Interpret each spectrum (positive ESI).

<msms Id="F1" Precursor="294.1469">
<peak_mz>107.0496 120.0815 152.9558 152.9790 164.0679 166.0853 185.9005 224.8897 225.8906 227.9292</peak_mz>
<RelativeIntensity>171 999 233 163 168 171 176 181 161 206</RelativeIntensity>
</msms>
Ion formula probably C14H20N3O4+. Some main peaks are unassigned, so the spectrum may be mixed. tR 1.9 min.

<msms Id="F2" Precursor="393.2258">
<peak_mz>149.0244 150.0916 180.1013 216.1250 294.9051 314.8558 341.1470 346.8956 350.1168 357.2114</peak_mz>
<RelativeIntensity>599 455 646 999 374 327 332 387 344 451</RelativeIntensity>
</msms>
No confident formula. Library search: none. tR 1.9 min.

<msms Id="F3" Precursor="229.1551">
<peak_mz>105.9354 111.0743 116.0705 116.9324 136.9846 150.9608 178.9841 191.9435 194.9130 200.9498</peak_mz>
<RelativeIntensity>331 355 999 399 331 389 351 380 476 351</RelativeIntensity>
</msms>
No confident formula. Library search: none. tR 1.9 min.

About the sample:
Organism: Homo sapiens
MS platform: maXis
Preparation in this study: Mucus samples analysed by UPLC-MS/MS on a maXis QTOF instrument.
Run details: material: sinus mucus
Data set: CF sinusitis samples
Keywords: cystic fibrosis, sinusitis, sputum
